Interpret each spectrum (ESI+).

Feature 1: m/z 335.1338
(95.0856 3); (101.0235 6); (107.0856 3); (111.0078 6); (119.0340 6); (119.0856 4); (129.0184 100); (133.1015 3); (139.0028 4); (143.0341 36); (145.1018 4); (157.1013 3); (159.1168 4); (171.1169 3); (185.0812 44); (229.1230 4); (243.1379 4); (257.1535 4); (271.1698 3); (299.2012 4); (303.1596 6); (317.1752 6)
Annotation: Ion C14H23O9+, likely [M+H]+ of C14H22O9; structure open. Elutes at 7.6 min.
Candidates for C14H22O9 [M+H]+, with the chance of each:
CCCCOC(=O)COC(=O)CC(O)(CC(=O)OC)C(=O)OC, p=0.10
not listed, p=0.90
Peak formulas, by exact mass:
185.0812 C9H13O4+
143.0341 C6H7O4+
129.0184 C5H5O4+
119.0340 C4H7O4+
111.0078 C5H3O3+
101.0235 C4H5O3+

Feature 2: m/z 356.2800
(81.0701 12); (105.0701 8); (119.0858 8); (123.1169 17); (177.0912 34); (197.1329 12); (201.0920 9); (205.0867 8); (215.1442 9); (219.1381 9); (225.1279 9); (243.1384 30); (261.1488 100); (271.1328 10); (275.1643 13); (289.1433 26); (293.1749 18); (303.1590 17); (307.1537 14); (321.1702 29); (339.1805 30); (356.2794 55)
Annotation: Ion formula C20H38NO4+; adduct and structure open. This scan alone may not settle the call. Much of the strong signal is not assigned to this ion. Elutes at 7.6 min.

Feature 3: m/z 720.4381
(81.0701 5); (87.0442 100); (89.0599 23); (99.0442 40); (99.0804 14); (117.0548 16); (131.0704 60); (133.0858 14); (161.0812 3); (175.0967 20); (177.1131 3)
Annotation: Ion formula probably C32H66NO16+. This spectrum alone may not be enough to confirm it. Elutes at 7.6 min.
Peak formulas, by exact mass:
175.0967 C8H15O4+
133.0858 C6H13O3+
131.0704 C6H11O3+
117.0548 C5H9O3+
99.0804 C6H11O+
99.0442 C5H7O2+
89.0599 C4H9O2+
87.0442 C4H7O2+
81.0701 C6H9+

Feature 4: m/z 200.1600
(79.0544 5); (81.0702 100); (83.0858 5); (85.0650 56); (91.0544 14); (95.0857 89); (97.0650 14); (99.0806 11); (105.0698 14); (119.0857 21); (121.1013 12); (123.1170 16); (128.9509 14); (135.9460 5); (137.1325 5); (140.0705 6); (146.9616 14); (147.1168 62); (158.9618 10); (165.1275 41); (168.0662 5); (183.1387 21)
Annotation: Unassigned. Elutes at 7.7 min.

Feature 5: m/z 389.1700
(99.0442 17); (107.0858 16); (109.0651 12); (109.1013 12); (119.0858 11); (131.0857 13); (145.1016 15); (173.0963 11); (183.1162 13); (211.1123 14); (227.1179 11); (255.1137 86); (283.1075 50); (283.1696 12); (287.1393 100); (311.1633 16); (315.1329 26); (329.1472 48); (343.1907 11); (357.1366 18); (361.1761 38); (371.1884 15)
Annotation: Ion C20H25N2O6+, likely [M+H]+ of C20H24N2O6; structure open. This scan alone may not settle the call. Elutes at 7.7 min.
Peak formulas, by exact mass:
361.1761 C19H25N2O5+ (loss of CO)
287.1393 C16H19N2O3+
283.1696 C19H23O2+
283.1075 C16H15N2O3+
255.1137 C15H15N2O2+
227.1179 C14H15N2O+
211.1123 C15H15O+
183.1162 C14H15+
173.0963 C12H13O+
145.1016 C11H13+
131.0857 C10H11+
119.0858 C9H11+
109.1013 C8H13+
109.0651 C7H9O+
107.0858 C8H11+
99.0442 C5H7O2+

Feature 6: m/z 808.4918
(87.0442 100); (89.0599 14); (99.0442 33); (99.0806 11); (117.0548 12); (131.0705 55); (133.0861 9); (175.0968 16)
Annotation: Low-mass fragments fit 133.0861 C6H13O3+, 131.0705 C6H11O3+, 117.0548 C5H9O3+, 99.0806 C6H11O+, 99.0442 C5H7O2+, 89.0599 C4H9O2+, 87.0442 C4H7O2+. Elutes at 7.7 min.

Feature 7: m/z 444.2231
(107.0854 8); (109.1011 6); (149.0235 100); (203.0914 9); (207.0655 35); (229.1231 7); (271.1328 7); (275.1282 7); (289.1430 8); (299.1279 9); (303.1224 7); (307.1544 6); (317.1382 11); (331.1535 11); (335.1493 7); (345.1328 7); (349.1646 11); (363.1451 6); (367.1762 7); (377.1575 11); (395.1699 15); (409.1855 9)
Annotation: Ion C21H34NO9+, likely [M+NH4]+ of C21H30O9; structure open. Elutes at 7.7 min.
Peak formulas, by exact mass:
409.1855 C21H29O8+ (loss of H2O + NH3)
395.1699 C20H27O8+ (loss of CH7NO)
367.1762 C19H27O7+ (loss of C2H7NO2)
363.1451 C19H23O7+ (loss of C2H11NO2)
349.1646 C19H25O6+ (loss of C2H9NO3)
345.1328 C19H21O6+ (loss of C2H13NO3)
335.1493 C18H23O6+
331.1535 C19H23O5+
317.1382 C18H21O5+
307.1544 C17H23O5+
299.1279 C18H19O4+
229.1231 C15H17O2+
207.0655 C11H11O4+
203.0914 C9H15O5+
149.0235 C8H5O3+
109.1011 C8H13+
107.0854 C8H11+

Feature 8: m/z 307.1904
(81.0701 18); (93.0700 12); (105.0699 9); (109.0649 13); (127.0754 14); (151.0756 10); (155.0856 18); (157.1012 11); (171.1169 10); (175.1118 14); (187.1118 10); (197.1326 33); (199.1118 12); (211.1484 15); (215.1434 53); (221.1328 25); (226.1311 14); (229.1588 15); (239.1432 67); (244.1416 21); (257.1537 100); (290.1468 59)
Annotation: Ion formula C18H27O4+; adduct and structure open. This scan alone may not settle the call. Elutes at 7.8 min.
Peak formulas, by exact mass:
257.1537 C17H21O2+ (loss of CH6O2)
239.1432 C17H19O+ (loss of CH8O3)
229.1588 C16H21O+ (loss of C2H6O3)
221.1328 C17H17+ (loss of CH10O4)
215.1434 C15H19O+ (loss of C3H8O3)
211.1484 C16H19+ (loss of C2H8O4)
197.1326 C15H17+
187.1118 C13H15O+
175.1118 C12H15O+
171.1169 C13H15+
157.1012 C12H13+
155.0856 C12H11+
151.0756 C9H11O2+
127.0754 C7H11O2+
109.0649 C7H9O+
105.0699 C8H9+
93.0700 C7H9+
81.0701 C6H9+

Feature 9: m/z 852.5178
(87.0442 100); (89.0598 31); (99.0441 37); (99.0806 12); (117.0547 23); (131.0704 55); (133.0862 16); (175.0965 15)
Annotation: Low-mass fragments fit 133.0862 C6H13O3+, 131.0704 C6H11O3+, 117.0547 C5H9O3+, 99.0806 C6H11O+, 99.0441 C5H7O2+, 89.0598 C4H9O2+, 87.0442 C4H7O2+. Elutes at 7.8 min.

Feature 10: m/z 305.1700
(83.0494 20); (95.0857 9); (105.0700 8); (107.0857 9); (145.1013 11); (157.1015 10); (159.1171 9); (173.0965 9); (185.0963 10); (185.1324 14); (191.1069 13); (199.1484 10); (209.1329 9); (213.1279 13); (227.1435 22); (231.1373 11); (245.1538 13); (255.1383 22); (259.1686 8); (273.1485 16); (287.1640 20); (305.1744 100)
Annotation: Low-mass fragments fit 159.1171 C12H15+, 157.1015 C12H13+, 145.1013 C11H13+, 107.0857 C8H11+, 105.0700 C8H9+, 95.0857 C7H11+, 83.0494 C5H7O+. Elutes at 7.8 min.

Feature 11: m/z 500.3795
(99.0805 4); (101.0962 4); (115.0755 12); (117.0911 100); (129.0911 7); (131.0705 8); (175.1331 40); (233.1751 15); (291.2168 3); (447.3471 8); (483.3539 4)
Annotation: [M+NH4]+ of C24H50O9, probably PPG (8), CC(O)COC(C)COC(C)COC(C)COC(C)COC(C)COC(C)COC(C)CO. Elutes at 7.8 min.
Candidates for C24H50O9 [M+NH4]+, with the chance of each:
PPG (8), CC(O)COC(C)COC(C)COC(C)COC(C)COC(C)COC(C)COC(C)CO, p=0.76
OCCCOCCCOCCCOCCCOCCCOCCCOCCCOCCCO, p=0.05
CC(O)COC(C)COC(C)COC(C)COCC(C)OCC(C)OCC(C)OCC(C)O, p=0.04
not listed, p=0.15
Peak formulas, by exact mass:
483.3539 C24H51O9+ (loss of NH3)
233.1751 C12H25O4+
175.1331 C9H19O3+
131.0705 C6H11O3+
129.0911 C7H13O2+
117.0911 C6H13O2+
115.0755 C6H11O2+
101.0962 C6H13O+
99.0805 C6H11O+

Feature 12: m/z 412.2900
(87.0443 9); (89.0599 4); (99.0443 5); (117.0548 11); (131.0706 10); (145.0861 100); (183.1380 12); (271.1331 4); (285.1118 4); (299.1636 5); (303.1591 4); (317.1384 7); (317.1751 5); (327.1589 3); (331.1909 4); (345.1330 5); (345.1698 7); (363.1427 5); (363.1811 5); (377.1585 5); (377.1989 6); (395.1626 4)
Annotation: Ion C19H42NO8+, likely [M+NH4]+ of C19H38O8; structure open. This scan alone may not settle the call. Elutes at 7.8 min.
Peak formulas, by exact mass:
183.1380 C11H19O2+
145.0861 C7H13O3+
131.0706 C6H11O3+
117.0548 C5H9O3+
99.0443 C5H7O2+
87.0443 C4H7O2+

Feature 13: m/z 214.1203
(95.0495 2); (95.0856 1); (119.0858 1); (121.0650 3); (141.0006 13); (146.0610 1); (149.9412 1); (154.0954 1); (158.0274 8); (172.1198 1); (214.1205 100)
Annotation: Ion formula C12H17NNaO+; adduct and structure open. This ion alone may not settle the call. Elutes at 7.8 min.

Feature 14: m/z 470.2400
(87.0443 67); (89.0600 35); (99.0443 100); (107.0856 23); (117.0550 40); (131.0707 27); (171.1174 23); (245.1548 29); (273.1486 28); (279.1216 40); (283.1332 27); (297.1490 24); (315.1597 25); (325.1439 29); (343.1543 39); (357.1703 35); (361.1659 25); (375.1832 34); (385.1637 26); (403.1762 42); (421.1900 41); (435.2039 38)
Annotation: Ion C23H36NO9+, likely [M+NH4]+ of C23H32O9; structure open. This scan alone may not settle the call. Elutes at 7.9 min.
Peak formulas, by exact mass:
403.1762 C22H27O7+ (loss of CH9NO2)
361.1659 C20H25O6+
357.1703 C21H25O5+
343.1543 C20H23O5+
325.1439 C20H21O4+
273.1486 C17H21O3+
245.1548 C16H21O2+
171.1174 C13H15+
131.0707 C6H11O3+
117.0550 C5H9O3+
107.0856 C8H11+
99.0443 C5H7O2+
89.0600 C4H9O2+
87.0443 C4H7O2+

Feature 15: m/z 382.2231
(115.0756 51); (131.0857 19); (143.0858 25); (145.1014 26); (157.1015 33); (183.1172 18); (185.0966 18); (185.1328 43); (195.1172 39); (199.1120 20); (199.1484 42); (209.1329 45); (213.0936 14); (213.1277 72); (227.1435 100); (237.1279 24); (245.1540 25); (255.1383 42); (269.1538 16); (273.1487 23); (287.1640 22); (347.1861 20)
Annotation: Ion C20H32NO6+, likely [M+NH4]+ of C20H28O6; structure open. Elutes at 7.9 min.
Peak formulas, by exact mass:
347.1861 C20H27O5+ (loss of H2O + NH3)
287.1640 C18H23O3+ (loss of C2H9NO3)
273.1487 C17H21O3+
269.1538 C18H21O2+
255.1383 C17H19O2+
245.1540 C16H21O2+
237.1279 C17H17O+
209.1329 C16H17+
199.1484 C15H19+
199.1120 C14H15O+
195.1172 C15H15+
185.1328 C14H17+
185.0966 C13H13O+
183.1172 C14H15+
157.1015 C12H13+
145.1014 C11H13+
143.0858 C11H11+
131.0857 C10H11+
115.0756 C6H11O2+

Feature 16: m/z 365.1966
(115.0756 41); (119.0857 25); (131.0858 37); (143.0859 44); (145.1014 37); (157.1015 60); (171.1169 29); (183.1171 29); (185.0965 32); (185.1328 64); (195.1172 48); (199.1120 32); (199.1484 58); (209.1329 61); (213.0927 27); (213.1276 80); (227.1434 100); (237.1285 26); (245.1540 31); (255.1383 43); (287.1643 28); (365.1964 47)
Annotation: Ion C20H29O6+, likely [M+H]+ of C20H28O6; structure open. Elutes at 7.9 min.
Peak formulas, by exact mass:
365.1964 C20H29O6+ (precursor)
287.1643 C18H23O3+ (loss of C2H6O3)
255.1383 C17H19O2+
245.1540 C16H21O2+
237.1285 C17H17O+
227.1434 C16H19O+
213.1276 C15H17O+
199.1484 C15H19+
199.1120 C14H15O+
195.1172 C15H15+
185.1328 C14H17+
185.0965 C13H13O+
183.1171 C14H15+
171.1169 C13H15+
157.1015 C12H13+
145.1014 C11H13+
143.0859 C11H11+
131.0858 C10H11+
119.0857 C9H11+
115.0756 C6H11O2+

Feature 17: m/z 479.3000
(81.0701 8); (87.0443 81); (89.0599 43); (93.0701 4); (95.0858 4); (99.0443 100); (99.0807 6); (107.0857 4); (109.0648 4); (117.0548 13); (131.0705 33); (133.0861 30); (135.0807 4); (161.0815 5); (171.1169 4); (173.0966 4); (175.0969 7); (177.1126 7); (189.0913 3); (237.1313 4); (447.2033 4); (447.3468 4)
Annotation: Low-mass fragments fit 133.0861 C6H13O3+, 131.0705 C6H11O3+, 117.0548 C5H9O3+, 99.0807 C6H11O+, 99.0443 C5H7O2+, 89.0599 C4H9O2+, 87.0443 C4H7O2+, 81.0701 C6H9+. Formula candidates: C27H43O7+ (score 0.50, explains 92%). Elutes at 7.9 min.

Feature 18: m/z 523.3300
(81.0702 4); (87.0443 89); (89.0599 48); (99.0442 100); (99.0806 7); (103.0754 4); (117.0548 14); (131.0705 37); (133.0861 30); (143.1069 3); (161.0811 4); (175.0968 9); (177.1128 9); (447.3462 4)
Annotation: Low-mass fragments fit 133.0861 C6H13O3+, 131.0705 C6H11O3+, 117.0548 C5H9O3+, 99.0806 C6H11O+, 99.0442 C5H7O2+, 89.0599 C4H9O2+, 87.0443 C4H7O2+. Elutes at 8.0 min.

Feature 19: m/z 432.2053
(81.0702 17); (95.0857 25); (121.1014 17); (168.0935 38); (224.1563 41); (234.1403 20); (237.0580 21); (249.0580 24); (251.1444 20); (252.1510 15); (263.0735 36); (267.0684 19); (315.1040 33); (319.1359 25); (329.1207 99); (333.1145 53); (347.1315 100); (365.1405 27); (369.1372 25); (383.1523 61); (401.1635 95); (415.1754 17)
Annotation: Neutral losses: CH5N to 401.1635. Low-mass fragments fit 121.1014 C9H13+, 95.0857 C7H11+, 81.0702 C6H9+. Elutes at 8.0 min.

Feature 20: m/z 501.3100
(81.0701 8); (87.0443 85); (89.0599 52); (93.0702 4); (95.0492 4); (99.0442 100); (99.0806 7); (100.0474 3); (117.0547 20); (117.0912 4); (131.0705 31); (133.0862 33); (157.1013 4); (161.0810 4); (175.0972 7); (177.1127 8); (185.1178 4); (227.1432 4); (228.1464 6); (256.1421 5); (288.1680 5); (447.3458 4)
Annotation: Low-mass fragments fit 133.0862 C6H13O3+, 131.0705 C6H11O3+, 117.0547 C5H9O3+, 99.0806 C6H11O+, 99.0442 C5H7O2+, 89.0599 C4H9O2+, 87.0443 C4H7O2+, 81.0701 C6H9+. Elutes at 8.0 min.

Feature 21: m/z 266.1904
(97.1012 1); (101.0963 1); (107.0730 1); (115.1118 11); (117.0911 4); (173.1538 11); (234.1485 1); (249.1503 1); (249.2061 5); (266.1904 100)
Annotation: Low-mass fragments fit 173.1538 C10H21O2+, 117.0911 C6H13O2+, 115.1118 C7H15O+. Elutes at 8.0 min.

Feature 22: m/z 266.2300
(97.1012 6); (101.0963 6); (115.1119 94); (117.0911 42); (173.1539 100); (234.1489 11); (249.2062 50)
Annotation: Not annotated. Elutes at 8.1 min.

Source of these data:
Source given for the study: environmental samples
Acquired on: Q Exactive
Setting: coral reef, Moorea
Extract: solid-phase extraction (PPL)
Material: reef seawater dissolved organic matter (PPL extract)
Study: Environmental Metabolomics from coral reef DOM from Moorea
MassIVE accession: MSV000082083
